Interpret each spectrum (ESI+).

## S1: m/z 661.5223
264.2686 11 C18H34N+
280.2656 5
502.4987 41 C34H64NO+
520.5071 100 C34H66NO2+
600.4730 4 C34H67NO5P+ (loss of C2H7NO)
643.5182 13 C36H72N2O5P+ (loss of H2O)
661.5281 73 C36H74N2O6P+ (precursor)
Annotation: Probably PE-Cer 34:1;O2, C36H73N2O6P, as [M+H]+. Observed at 354 s.

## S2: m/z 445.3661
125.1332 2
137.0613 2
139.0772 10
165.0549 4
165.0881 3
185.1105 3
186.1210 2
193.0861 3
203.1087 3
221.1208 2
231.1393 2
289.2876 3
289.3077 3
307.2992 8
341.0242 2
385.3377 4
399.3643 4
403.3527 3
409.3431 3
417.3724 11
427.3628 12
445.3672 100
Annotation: Composition C29H49O3+; not identified further. This scan alone may not settle the call. Observed at 353 s.

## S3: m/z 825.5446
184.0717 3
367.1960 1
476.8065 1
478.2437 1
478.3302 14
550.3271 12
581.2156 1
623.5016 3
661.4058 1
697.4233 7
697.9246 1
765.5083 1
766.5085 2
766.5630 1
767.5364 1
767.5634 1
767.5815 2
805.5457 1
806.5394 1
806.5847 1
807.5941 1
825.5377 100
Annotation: Tentative composition C47H79NaO8P+. This ion alone may not settle the call. Observed at 367 s.

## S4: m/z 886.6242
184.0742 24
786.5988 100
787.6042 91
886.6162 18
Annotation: Tentatively the lipid PC 42:5 (C50H90NO8P, [M+Na]+). This scan alone may not settle the call. Observed at 409 s.

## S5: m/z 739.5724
146.9820 1 C2H5NaO4P+
184.0736 1
556.5071 13
597.4792 1
598.4927 5 C33H70NNaO4P+
680.4927 10
694.4357 1
725.5433 1
726.5576 1
739.5694 100 C40H81N2NaO6P+ (precursor)
Annotation: C40H81N2NaO6P+; most likely C40H81N2O6P as [M+Na]+. No structure assigned. Observed at 341 s.

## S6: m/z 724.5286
203.1795 4 C15H23+
266.2842 5 C18H36N+
269.2258 3 C20H29+
279.2683 4 C19H35O+
361.2744 83 C23H37O3+
364.2616 54 C18H39NO4P+
484.2821 9 C25H43NO6P+
583.5099 31 C39H67O3+
706.5175 6 C41H73NO6P+ (loss of H2O)
724.5267 100 C41H75NO7P+ (precursor)
Annotation: Tentatively the lipid PE O-36:5 (C41H74NO7P, [M+H]+). Observed at 397 s.

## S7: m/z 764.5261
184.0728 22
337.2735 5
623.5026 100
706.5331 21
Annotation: Composition C43H75NO8P+; not identified further. Observed at 359 s.

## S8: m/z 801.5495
184.0743 5 C10H8N4+•
219.1737 48 C15H23O+
784.5057 2
784.5398 6
801.5511 100 C48H73N4O6+ (precursor)
Annotation: Tentatively Irganox 3114, CC(C)(C)c1cc(Cn2c(=O)n(Cc3cc(C(C)(C)C)c(O)c(C(C)(C)C)c3)c(=O)n(Cc3cc(C(C)(C)C)c(O)c(C(C)(C)C)c3)c2=O)cc(C(C)(C)C)c1O (C48H69N3O6, [M+NH4]+). This scan alone may not settle the call. Observed at 360 s.
Ranked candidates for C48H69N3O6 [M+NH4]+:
Irganox 3114, CC(C)(C)c1cc(Cn2c(=O)n(Cc3cc(C(C)(C)C)c(O)c(C(C)(C)C)c3)c(=O)n(Cc3cc(C(C)(C)C)c(O)c(C(C)(C)C)c3)c2=O)cc(C(C)(C)C)c1O, p=0.60
something else, p=0.40

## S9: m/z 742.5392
184.0730 13 C5H15NO4P+
601.5184 100 C39H69O4+
Annotation: Tentative composition C41H77NO8P+. Observed at 389 s.

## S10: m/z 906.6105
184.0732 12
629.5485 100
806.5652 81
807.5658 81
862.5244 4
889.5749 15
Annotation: Composition C47H89NO13P+; not identified further. Observed at 366 s.

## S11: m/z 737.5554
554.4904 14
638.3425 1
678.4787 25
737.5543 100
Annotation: Tentative composition C40H79N2NaO6P+. This scan alone may not settle the call. Observed at 340 s.

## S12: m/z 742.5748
184.0729 9 C5H15NO4P+
314.2775 5
599.5049 9 C39H67O4+
600.5057 14
601.5097 100
Annotation: Tentative composition C42H81NO7P+. This scan alone may not settle the call. Observed at 377 s.

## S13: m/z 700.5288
266.2838 3 C18H36N+
279.2686 3 C19H35O+
337.2734 64 C21H37O3+
364.2613 31 C18H39NO4P+
460.2818 4 C23H43NO6P+
559.5073 17 C37H67O3+
700.5270 100 C39H75NO7P+ (precursor)
Annotation: Tentatively the lipid PE O-34:3 (C39H74NO7P, [M+H]+). Observed at 402 s.

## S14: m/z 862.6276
264.2689 27 C18H34N+
502.4968 11 C34H64NO+
520.5079 88 C34H66NO2+
538.5179 15 C34H68NO3+
682.5609 4 C40H76NO7+
844.6110 100 C46H86NO12+ (loss of H2O)
862.6212 90 C46H88NO13+ (precursor)
Annotation: Tentatively the lipid Hex2Cer 34:1;O2 (C46H87NO13, [M+H]+). Observed at 350 s.

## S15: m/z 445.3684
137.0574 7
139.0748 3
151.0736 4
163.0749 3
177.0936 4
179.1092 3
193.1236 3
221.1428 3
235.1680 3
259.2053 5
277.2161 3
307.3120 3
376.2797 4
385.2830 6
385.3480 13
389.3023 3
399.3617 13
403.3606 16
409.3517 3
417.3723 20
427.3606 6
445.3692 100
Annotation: Composition C29H49O3+; not identified further. This scan alone may not settle the call. Observed at 394 s.

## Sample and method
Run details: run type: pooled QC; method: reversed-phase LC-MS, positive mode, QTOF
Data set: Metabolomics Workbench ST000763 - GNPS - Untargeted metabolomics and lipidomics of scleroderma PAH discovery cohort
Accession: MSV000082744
